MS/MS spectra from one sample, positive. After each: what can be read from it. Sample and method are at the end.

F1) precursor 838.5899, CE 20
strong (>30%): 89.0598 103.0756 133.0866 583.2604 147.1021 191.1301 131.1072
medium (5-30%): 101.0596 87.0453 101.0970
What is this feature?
By mass alone: 89.0598 C4H9O2+, 87.0453 C4H7O2+. Commonly read as 89.0598 (polyethylene glycol unit), though other structures fit. No confident formula. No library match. The spectrum may be mixed. RT 193 s.

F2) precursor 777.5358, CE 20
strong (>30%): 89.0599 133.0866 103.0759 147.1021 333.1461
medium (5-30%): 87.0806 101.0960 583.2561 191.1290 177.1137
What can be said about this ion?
By mass alone: 89.0599 C4H9O2+. Commonly read as 89.0599 (polyethylene glycol unit), though other structures fit. No confident formula. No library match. The spectrum may be mixed. RT 194 s.

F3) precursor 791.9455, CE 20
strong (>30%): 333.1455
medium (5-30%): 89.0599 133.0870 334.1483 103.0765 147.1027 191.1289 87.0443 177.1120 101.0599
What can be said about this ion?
By mass alone: 89.0599 C4H9O2+, 87.0443 C4H7O2+. Commonly read as 89.0599 (polyethylene glycol unit), though other structures fit. No confident formula. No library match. The spectrum may be mixed. RT 195 s.

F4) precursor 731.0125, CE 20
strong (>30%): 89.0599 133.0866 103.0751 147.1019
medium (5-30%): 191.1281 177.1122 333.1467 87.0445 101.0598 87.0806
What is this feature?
By mass alone: 89.0599 C4H9O2+, 87.0445 C4H7O2+. Commonly read as 89.0599 (polyethylene glycol unit), though other structures fit. No confident formula. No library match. The spectrum may be mixed. RT 195 s.

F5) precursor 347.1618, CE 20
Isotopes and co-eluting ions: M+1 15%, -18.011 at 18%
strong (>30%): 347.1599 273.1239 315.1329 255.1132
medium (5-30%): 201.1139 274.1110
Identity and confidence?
Best ion formula, uncertain: C18H23N2O5+. This spectrum alone may not be enough to confirm it. RT 196 s.
Peak formulas, by exact mass: m/z 201.1139 C10H17O4+ | m/z 255.1132 C15H15N2O2+ | m/z 273.1239 C15H17N2O3+ | m/z 315.1329 C17H19N2O4+ | m/z 347.1599 C18H23N2O5+ precursor

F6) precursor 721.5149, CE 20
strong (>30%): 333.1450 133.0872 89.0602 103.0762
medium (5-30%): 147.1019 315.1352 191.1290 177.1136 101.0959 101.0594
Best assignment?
By mass alone: 89.0602 C4H9O2+. Commonly read as 89.0602 (polyethylene glycol unit), though other structures fit. No confident formula. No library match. The spectrum may be mixed. RT 199 s.

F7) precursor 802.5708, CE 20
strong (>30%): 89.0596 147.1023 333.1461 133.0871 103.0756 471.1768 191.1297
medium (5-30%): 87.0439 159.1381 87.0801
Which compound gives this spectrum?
By mass alone: 89.0596 C4H9O2+, 87.0439 C4H7O2+. Commonly read as 89.0596 (polyethylene glycol unit), though other structures fit. No confident formula. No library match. The spectrum may be mixed. RT 199 s.

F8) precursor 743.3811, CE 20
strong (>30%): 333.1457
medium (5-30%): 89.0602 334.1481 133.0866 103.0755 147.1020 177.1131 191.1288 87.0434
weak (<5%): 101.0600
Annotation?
By mass alone: 89.0602 C4H9O2+, 87.0434 C4H7O2+. Commonly read as 89.0602 (polyethylene glycol unit), though other structures fit. No confident formula. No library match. The spectrum may be mixed. RT 202 s.

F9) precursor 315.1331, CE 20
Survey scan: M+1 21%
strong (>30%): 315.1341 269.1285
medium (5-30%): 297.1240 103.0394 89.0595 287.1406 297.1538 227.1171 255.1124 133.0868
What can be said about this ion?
Best ion formula, uncertain: C17H19N2O4+. RT 202 s.
Peak formulas, by exact mass: m/z 103.0394 C4H7O3+ | m/z 227.1171 C14H15N2O+ | m/z 255.1124 C15H15N2O2+ | m/z 269.1285 C16H17N2O2+ | m/z 287.1406 C16H19N2O3+ | m/z 297.1240 C17H17N2O3+ | m/z 315.1341 C17H19N2O4+ precursor

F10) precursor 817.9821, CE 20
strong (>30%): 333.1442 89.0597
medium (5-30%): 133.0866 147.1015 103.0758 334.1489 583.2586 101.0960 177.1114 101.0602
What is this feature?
By mass alone: 89.0597 C4H9O2+. Commonly read as 89.0597 (polyethylene glycol unit), though other structures fit. No confident formula. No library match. The spectrum may be mixed. RT 205 s.

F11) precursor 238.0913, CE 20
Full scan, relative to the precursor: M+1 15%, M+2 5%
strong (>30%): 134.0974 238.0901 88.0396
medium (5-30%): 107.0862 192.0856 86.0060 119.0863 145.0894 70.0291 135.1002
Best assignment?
Tentatively 2-(3,4-dimethylphenyl)-1,3-thiazolidine-4-carboxylic acid, Cc1ccc(C2NC(C(=O)O)CS2)cc1C or a related isomer (C12H15NO2S, [M+H]+). Likely class: Carboxylic acids and derivatives. RT 206 s.
Ranked candidates for C12H15NO2S [M+H]+: 2-(3,5-dimethylphenyl)-1,3-thiazolidine-4-carboxylic acid, Cc1cc(C)cc(C2NC(C(=O)O)CS2)c1, p=0.30 | 2-(3,4-dimethylphenyl)-1,3-thiazolidine-4-carboxylic acid, Cc1ccc(C2NC(C(=O)O)CS2)cc1C, p=0.27 | 2-(2,5-dimethylphenyl)-1,3-thiazolidine-4-carboxylic acid, Cc1ccc(C)c(C2NC(C(=O)O)CS2)c1, p=0.03 | something else, p=0.40
Peak formulas, by exact mass: m/z 70.0291 C3H4NO+ | m/z 86.0060 C3H4NS+ | m/z 88.0396 C3H6NO2+ | m/z 107.0862 C8H11+ | m/z 119.0863 C9H11+ | m/z 134.0974 C9H12N+ | m/z 192.0856 C11H14NS+ | m/z 238.0901 C12H16NO2S+ precursor

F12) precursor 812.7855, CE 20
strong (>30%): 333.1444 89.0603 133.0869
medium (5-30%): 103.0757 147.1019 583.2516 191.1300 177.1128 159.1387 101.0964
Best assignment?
By mass alone: 89.0603 C4H9O2+. Commonly read as 89.0603 (polyethylene glycol unit), though other structures fit. No confident formula. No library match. The spectrum may be mixed. RT 207 s.

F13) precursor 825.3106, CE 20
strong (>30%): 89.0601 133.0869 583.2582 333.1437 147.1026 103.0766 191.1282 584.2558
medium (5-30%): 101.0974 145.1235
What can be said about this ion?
By mass alone: 89.0601 C4H9O2+. Commonly read as 89.0601 (polyethylene glycol unit), though other structures fit. No confident formula. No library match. The spectrum may be mixed. RT 207 s.

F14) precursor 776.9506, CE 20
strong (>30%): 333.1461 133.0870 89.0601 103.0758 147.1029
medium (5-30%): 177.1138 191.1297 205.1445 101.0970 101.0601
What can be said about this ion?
By mass alone: 89.0601 C4H9O2+. Commonly read as 89.0601 (polyethylene glycol unit), though other structures fit. No confident formula. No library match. The spectrum may be mixed. RT 208 s.

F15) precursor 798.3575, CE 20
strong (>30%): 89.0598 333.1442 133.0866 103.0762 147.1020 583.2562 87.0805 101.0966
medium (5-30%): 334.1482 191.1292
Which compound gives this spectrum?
By mass alone: 89.0598 C4H9O2+. Commonly read as 89.0598 (polyethylene glycol unit), though other structures fit. No confident formula. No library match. The spectrum may be mixed. RT 210 s.

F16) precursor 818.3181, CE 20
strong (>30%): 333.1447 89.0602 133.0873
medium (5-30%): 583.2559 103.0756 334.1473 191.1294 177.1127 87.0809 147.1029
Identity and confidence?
By mass alone: 89.0602 C4H9O2+. Commonly read as 89.0602 (polyethylene glycol unit), though other structures fit. No confident formula. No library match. The spectrum may be mixed. RT 210 s.

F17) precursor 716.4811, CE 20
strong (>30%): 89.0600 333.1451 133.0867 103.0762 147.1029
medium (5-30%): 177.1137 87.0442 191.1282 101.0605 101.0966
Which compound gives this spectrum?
By mass alone: 89.0600 C4H9O2+, 87.0442 C4H7O2+. Commonly read as 89.0600 (polyethylene glycol unit), though other structures fit. Formula candidates: C41H66NO9+ (score 0.08, explains 100%). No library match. RT 211 s.

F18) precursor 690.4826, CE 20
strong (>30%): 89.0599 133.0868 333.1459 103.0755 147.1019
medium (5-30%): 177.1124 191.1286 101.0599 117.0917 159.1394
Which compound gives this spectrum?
By mass alone: 89.0599 C4H9O2+. Commonly read as 89.0599 (polyethylene glycol unit), though other structures fit. Formula candidates: C36H68NO11+ (score 0.12, explains 100%). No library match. The spectrum may be mixed. RT 211 s.

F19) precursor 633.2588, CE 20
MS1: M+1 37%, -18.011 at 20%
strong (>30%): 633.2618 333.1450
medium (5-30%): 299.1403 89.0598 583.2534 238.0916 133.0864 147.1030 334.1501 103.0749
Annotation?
Best ion formula, uncertain: C33H37N4O9+. This spectrum alone may not be enough to confirm it. RT 211 s.
Peak formulas, by exact mass: m/z 103.0749 C5H11O2+ | m/z 147.1030 C7H15O3+ | m/z 238.0916 C8H16NO7+ | m/z 633.2618 C33H37N4O9+ precursor

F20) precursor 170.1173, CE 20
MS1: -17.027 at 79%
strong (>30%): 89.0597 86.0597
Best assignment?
Best ion formula, uncertain: C9H16NO2+. A better scan would help confirm this. RT 213 s.
Peak formulas, by exact mass: m/z 86.0597 C4H8NO+

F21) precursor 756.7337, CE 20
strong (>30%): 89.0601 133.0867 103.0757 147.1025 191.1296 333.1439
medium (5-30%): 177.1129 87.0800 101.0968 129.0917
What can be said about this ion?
By mass alone: 89.0601 C4H9O2+. Commonly read as 89.0601 (polyethylene glycol unit), though other structures fit. No confident formula. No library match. The spectrum may be mixed. RT 213 s.

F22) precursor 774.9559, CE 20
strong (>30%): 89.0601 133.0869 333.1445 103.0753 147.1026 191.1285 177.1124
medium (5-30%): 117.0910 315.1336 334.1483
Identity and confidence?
By mass alone: 89.0601 C4H9O2+. Commonly read as 89.0601 (polyethylene glycol unit), though other structures fit. No confident formula. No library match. The spectrum may be mixed. RT 214 s.

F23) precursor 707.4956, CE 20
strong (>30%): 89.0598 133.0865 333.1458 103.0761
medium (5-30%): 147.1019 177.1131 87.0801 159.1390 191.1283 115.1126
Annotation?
By mass alone: 89.0598 C4H9O2+. Commonly read as 89.0598 (polyethylene glycol unit), though other structures fit. No confident formula. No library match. The spectrum may be mixed. RT 214 s.

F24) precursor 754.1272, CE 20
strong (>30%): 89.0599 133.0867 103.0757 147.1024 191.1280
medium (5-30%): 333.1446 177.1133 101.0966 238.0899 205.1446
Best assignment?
By mass alone: 89.0599 C4H9O2+. Commonly read as 89.0599 (polyethylene glycol unit), though other structures fit. No confident formula. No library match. The spectrum may be mixed. RT 215 s.

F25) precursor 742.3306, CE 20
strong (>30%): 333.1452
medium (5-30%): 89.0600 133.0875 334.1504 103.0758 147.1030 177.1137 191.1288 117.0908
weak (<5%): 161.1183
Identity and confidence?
By mass alone: 89.0600 C4H9O2+. Commonly read as 89.0600 (polyethylene glycol unit), though other structures fit. Formula candidates: C35H52NO16+ (score 0.20, explains 100%). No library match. The spectrum may be mixed. RT 216 s.

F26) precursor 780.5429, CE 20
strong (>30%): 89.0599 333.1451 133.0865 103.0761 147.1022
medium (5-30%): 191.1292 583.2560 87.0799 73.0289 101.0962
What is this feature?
By mass alone: 89.0599 C4H9O2+, 73.0289 C3H5O2+. Commonly read as 89.0599 (polyethylene glycol unit), though other structures fit. No confident formula. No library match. The spectrum may be mixed. RT 216 s.

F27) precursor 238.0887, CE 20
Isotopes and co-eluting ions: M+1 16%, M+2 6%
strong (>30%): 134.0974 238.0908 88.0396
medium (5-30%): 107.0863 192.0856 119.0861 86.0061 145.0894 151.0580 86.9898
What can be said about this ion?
Tentatively 2-(3,4-dimethylphenyl)-1,3-thiazolidine-4-carboxylic acid, Cc1ccc(C2NC(C(=O)O)CS2)cc1C or a related isomer (C12H15NO2S, [M+H]+). Likely class: Carboxylic acids and derivatives. RT 218 s.
Ranked candidates for C12H15NO2S [M+H]+: 2-(3,5-dimethylphenyl)-1,3-thiazolidine-4-carboxylic acid, Cc1cc(C)cc(C2NC(C(=O)O)CS2)c1, p=0.30 | 2-(3,4-dimethylphenyl)-1,3-thiazolidine-4-carboxylic acid, Cc1ccc(C2NC(C(=O)O)CS2)cc1C, p=0.27 | 2-(2,5-dimethylphenyl)-1,3-thiazolidine-4-carboxylic acid, Cc1ccc(C)c(C2NC(C(=O)O)CS2)c1, p=0.03 | something else, p=0.40
Peak formulas, by exact mass: m/z 86.0061 C3H4NS+ | m/z 86.9898 C3H3OS+ | m/z 88.0396 C3H6NO2+ | m/z 107.0863 C8H11+ | m/z 119.0861 C9H11+ | m/z 134.0974 C9H12N+ | m/z 151.0580 C9H11S+ | m/z 192.0856 C11H14NS+ | m/z 238.0908 C12H16NO2S+ precursor

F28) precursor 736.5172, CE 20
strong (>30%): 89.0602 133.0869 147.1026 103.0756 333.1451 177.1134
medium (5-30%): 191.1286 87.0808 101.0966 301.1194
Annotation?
By mass alone: 89.0602 C4H9O2+. Commonly read as 89.0602 (polyethylene glycol unit), though other structures fit. Formula candidates: C38H75NO10P+ (score 0.21, explains 93%). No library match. The spectrum may be mixed. RT 218 s.

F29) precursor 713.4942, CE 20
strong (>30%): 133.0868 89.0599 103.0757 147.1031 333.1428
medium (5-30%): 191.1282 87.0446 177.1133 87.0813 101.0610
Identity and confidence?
By mass alone: 89.0599 C4H9O2+, 87.0446 C4H7O2+. Commonly read as 89.0599 (polyethylene glycol unit), though other structures fit. No confident formula. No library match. The spectrum may be mixed. RT 218 s.

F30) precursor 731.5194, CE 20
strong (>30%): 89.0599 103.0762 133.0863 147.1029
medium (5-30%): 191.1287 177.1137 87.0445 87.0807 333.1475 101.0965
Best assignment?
By mass alone: 89.0599 C4H9O2+, 87.0445 C4H7O2+. Commonly read as 89.0599 (polyethylene glycol unit), though other structures fit. No confident formula. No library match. The spectrum may be mixed. RT 219 s.

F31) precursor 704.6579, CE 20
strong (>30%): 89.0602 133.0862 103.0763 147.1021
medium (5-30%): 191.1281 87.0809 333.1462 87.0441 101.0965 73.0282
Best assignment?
By mass alone: 89.0602 C4H9O2+, 87.0441 C4H7O2+, 73.0282 C3H5O2+. Commonly read as 89.0602 (polyethylene glycol unit), though other structures fit. No confident formula. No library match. The spectrum may be mixed. RT 220 s.

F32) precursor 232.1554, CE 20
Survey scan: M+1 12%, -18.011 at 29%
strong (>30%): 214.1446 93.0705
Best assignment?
Ion formula C11H22NO4+; adduct and structure open. A better scan would help confirm this. RT 221 s.
Peak formulas, by exact mass: m/z 93.0705 C7H9+ | m/z 214.1446 C11H20NO3+

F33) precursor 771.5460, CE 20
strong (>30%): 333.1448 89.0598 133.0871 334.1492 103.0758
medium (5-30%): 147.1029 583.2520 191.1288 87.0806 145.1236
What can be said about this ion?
By mass alone: 89.0598 C4H9O2+. Commonly read as 89.0598 (polyethylene glycol unit), though other structures fit. No confident formula. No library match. The spectrum may be mixed. RT 221 s.

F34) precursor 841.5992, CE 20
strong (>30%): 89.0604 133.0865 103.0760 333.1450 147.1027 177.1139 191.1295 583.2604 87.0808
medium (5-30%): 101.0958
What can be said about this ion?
By mass alone: 89.0604 C4H9O2+. Commonly read as 89.0604 (polyethylene glycol unit), though other structures fit. No confident formula. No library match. The spectrum may be mixed. RT 222 s.

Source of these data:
Species: Homo sapiens
Acquired on: Bruker Impact II QqTOF
Clinical group: compensated NAFLD-related cirrhosis
Material: serum
Method: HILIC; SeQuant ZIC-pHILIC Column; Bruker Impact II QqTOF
Sample: chromatography: HILIC; SeQuant ZIC-pHILIC Column
Title: Cirrhosis-related metabolomics study
Accession: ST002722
